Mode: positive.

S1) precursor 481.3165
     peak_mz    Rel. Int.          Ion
     107.086           32     C8H11+
     125.096           41    C8H13O+
     135.116           21    C10H15+
     145.102           21
     165.127          100   C11H17O+
     173.097           36
     187.111           32   C13H15O+
     191.108           28
     249.148           19  C15H21O3+
     265.159           26
     283.168           39
     301.181           26
     313.215           20
     319.192           26
     331.228           29  C21H31O3+
     353.211           17
     371.221           84
     372.221           21
     409.276           31
     427.284           52 C27H39O4+ (3 H2O lost)
     445.295           94 C27H41O5+ (2 H2O lost)
     446.298           30
ID: Likely Ecdysterone, CC(C)(O)CCC(O)C(C)(O)C1CCC2(O)C3=CC(=O)C4CC(O)C(O)CC4(C)C3CCC12C or a close isomer (C27H44O7, [M+H]+). Retention time: 3.9 min.
Ranked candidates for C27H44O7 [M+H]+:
- CC(C(O)C(O)CC(C)(C)O)C1CCC2(O)C3=CC(=O)C4CC(O)C(O)CC4(C)C3CCC12C, p=30%
- Ecdysterone, CC(C)(O)CCC(O)C(C)(O)C1CCC2(O)C3=CC(=O)C4CC(O)C(O)CC4(C)C3CCC12C, p=30%
- CC(C1CCC2(O)C3=CC(=O)C4CC(O)C(O)CC4(C)C3CCC12C)C(O)(O)CCC(C)(C)O, p=4%
- 25S-Inokosterone, CC(CO)CCC(O)C(C)(O)C1CCC2(O)C3=CC(=O)C4CC(O)C(O)CC4(C)C3CCC12C, p=4%
- none of these, p=32%

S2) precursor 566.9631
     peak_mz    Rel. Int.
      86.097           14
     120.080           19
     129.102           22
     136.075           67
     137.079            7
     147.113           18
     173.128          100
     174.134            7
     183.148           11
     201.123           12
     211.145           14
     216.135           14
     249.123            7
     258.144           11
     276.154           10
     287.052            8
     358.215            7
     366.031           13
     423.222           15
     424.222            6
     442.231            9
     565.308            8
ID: Fragments with one fitting formula: 174.134 C6H16N5O+, 147.113 C6H15N2O2+, 129.102 C6H13N2O+, 120.080 C8H10N+. Commonly read as 120.080 (phenylalanine immonium), though other structures fit. No formula scored well. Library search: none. Retention time: 4.0 min.

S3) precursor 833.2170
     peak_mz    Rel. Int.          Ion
     127.040            3
     145.027            5
     145.050            1
     177.015            3
     177.055          100   C10H9O3+
     178.059           10
     179.061            2
     195.064            5
     215.068            1
     261.076            2
     318.042            1
     321.096           15  C16H17O7+
     322.102            2
     333.002            2
     333.060           48  C16H13O8+
     334.063            8
     335.066            2
     339.108           34  C16H19O8+
     340.110            5
     347.070            1
ID: [M+H]+ of C38H40O21; a weak lead is COc1cc(C=CC(=O)OC2C(OCC3OC(Oc4c(-c5ccc(O)c(O)c5)oc5cc(O)c(OC)c(O)c5c4=O)C(O)C(O)C3O)OC(CO)C(O)C2O)ccc1O or something close to it. Likely class: Flavonoids. Retention time: 4.0 min.
Ranked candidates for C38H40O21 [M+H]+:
- COc1cc(C=CC(=O)OC2C(OCC3OC(Oc4c(-c5ccc(O)c(O)c5)oc5cc(O)c(OC)c(O)c5c4=O)C(O)C(O)C3O)OC(CO)C(O)C2O)ccc1O, p=15%
- COc1cc(C=CC(=O)OC2C(OC3C(Oc4c(-c5ccc(O)c(O)c5)oc5cc(O)c(OC)c(O)c5c4=O)OC(CO)C(O)C3O)OC(CO)C(O)C2O)ccc1O (in silico), p=4%
- none of these, p=81%

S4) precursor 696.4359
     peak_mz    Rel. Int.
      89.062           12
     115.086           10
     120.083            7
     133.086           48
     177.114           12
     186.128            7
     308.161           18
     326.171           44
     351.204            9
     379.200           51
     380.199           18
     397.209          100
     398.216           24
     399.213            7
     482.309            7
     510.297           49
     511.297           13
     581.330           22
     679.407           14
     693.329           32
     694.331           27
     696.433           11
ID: Ion formula probably C30H66NO16+. A better scan would help confirm this. Retention time: 4.1 min.

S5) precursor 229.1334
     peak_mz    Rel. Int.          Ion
      91.055           40      C7H7+
     117.069           10      C9H9+
     123.054           14
     129.070            6     C10H9+
     132.080            6 C9H10N+ (C5H7NO lost)
     137.070            4
     138.078           21 C7H10N2O+•
     139.084            4
     143.073          100   C10H9N+•
     144.078           11
     145.067            4
     155.056           18
     158.097           17
     186.089            4
     187.093            4
     229.133           36 C14H17N2O+ precursor
ID: Likely formula C14H16N2O ([M+H]+, ion C14H17N2O+). Retention time: 4.2 min.

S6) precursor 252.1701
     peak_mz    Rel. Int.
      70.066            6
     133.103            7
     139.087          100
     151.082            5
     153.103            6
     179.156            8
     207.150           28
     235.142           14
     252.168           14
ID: Candidate ion formulas, none certain: C13H22N3O2+, score 0.70. If right, neutral C13H21N3O2, [M+H]+. Assuming C13H22N3O2+: fragment formulas: 207.150 C12H19N2O+, 153.103 C8H13N2O+, 139.087 C7H11N2O+. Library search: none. Retention time: 4.2 min.

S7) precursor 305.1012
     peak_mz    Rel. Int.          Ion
     147.043           24    C9H7O2+
     159.045            8
     203.033          100 C11H7O4+ (*Oc1c2ccoc2cc2oc(=O)ccc12)
     204.037           15
     305.099            7 C16H17O6+ precursor
ID: [M+H]+ of C16H16O6, probably Oxypeucedanin, CC(C)(O)C(O)COc1c2ccoc2cc2oc(=O)ccc12. Likely class: Coumarins and derivatives. Retention time: 4.5 min.
Ranked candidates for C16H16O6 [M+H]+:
- Oxypeucedanin, CC(C)(O)C(O)COc1c2ccoc2cc2oc(=O)ccc12, p=81%
- none of these, p=19%

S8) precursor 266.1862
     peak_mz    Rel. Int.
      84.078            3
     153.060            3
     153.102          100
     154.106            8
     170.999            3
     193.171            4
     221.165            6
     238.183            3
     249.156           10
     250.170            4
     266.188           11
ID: Fragments with one fitting formula: 153.102 C8H13N2O+. Candidate ion formulas, none certain: C14H24N3O2+, score 0.32. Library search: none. Retention time: 4.6 min.

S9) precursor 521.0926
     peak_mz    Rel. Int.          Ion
     330.038           13 C16H10O8+•
     331.039            2
     345.060          100  C17H13O8+
     346.063           20
     347.065            3
     521.093            4 C23H21O14+ precursor
ID: [M+H]+ of C23H20O14; a weak lead is COc1c(-c2ccc(OC3OC(C(=O)O)C(O)C(O)C3O)c(O)c2)oc2cc3c(c(O)c2c1=O)OCO3 or something close to it. Likely class: Flavonoids. Retention time: 4.6 min.
Ranked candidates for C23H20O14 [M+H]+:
- COc1c(-c2ccc(OC3OC(C(=O)O)C(O)C(O)C3O)c(O)c2)oc2cc3c(c(O)c2c1=O)OCO3, p=24%
- none of these, p=76%

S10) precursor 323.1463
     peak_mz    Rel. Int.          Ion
     127.072            5 C5H12NaO2+
     189.051            5 C9H10NaO3+
     209.151          100 C11H22NaO2+
     210.153           15
     321.274            8
     323.146           15 C15H24NaO6+ precursor
ID: Likely formula C15H24O6 ([M+Na]+, ion C15H24NaO6+). A better scan would help confirm this. Retention time: 6.0 min.
Ranked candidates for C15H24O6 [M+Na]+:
- 2-[2-(2-prop-2-enoyloxypropoxy)propoxy]propyl prop-2-enoate, C=CC(=O)OCC(C)OCC(C)OCC(C)OC(=O)C=C, p=10%
- C=CC(=O)OC(C)COCC(C)OCC(C)OC(=O)C=C, p=3%
- none of these, p=87%

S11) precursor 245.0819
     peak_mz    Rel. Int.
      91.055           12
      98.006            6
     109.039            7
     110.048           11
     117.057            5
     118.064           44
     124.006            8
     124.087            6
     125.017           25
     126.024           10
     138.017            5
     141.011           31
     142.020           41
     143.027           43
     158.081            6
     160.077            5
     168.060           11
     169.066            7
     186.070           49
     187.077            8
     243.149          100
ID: Fragments with one fitting formula: 124.087 C6H10N3+, 118.064 C8H8N+. No formula scored well. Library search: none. Retention time: 6.2 min.

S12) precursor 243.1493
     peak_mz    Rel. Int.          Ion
      81.070            6      C6H9+
      91.055           16      C7H7+
      98.095            2
     103.054            2      C8H7+
     109.038            2
     117.058            3
     118.064           32     C8H8N+
     119.070            2
     125.014            2
     141.013            3
     142.020            4
     144.082            2
     158.085            3
     173.077            2
     186.076           10
     187.085            7
     215.154            4 C14H19N2+ (CO lost)
     243.149          100 C15H19N2O+ precursor
ID: Ion formula probably C15H19N2O+. The call may need more than this one scan. Retention time: 6.3 min.

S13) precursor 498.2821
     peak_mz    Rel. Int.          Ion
     184.075            5  C12H10NO+
     280.264           15  C18H34NO+
     281.267            4
     326.269          100 C19H36NO3+
     327.273           22
ID: [M+H]+ of C22H44NO9P; a weak lead is CCCCCCCCCCCCCCCC(=O)NC(COP(=O)(O)OCC(O)CO)C(=O)O or something close to it. Retention time: 6.6 min.
Ranked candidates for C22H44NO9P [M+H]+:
- CCCCCCCCCCCCCCCC(=O)NC(COP(=O)(O)OCC(O)CO)C(=O)O, p=66%
- none of these, p=34%

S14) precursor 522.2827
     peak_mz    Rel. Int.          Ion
      81.070            3
      88.040            5
      95.085            4
      98.984            8     H4O4P+
     106.048            5
     109.099            3
     123.117            3
     135.119            2
     137.132            3
     149.131            3
     155.011           12   C3H8O5P+
     173.020           14  C3H10O6P+
     184.073           45 C5H15NO4P+
     185.076            3
     263.237           12   C18H31O+
     264.240            3
     337.274          100  C21H37O3+
     338.277           23
     339.277            5
     350.269           10 C21H36NO3+
     351.272            3
     479.216            2
ID: Probably LPS 18:2, C24H44NO9P, as [M+H]+. Retention time: 6.7 min.

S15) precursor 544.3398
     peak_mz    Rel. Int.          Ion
      86.096            5    C5H12N+
     104.107           24   C5H14NO+
     105.111            3
     125.000            6   C2H6O4P+
     146.982            3
     184.074          100 C5H15NO4P+
     185.077            7
     258.110            3
     337.273            2
     483.249           16
     484.251            5
     526.333            3
     527.334            1
     542.324            3
     544.341           18 C28H51NO7P+ precursor
ID: Probably LPC 20:4, C28H50NO7P, as [M+H]+. Retention time: 6.8 min.

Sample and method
Source given for the study: food metagenome
Acquired on: maXis
Preparation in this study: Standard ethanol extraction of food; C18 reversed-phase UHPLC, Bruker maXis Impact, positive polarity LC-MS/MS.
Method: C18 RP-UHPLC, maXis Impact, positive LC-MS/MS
Extract: ethanol
Material: Mushrooms_cooked_from_fresh_NS_as_to_fat_added_in_cooking
Study: GFOP - Food - Plate13 complex
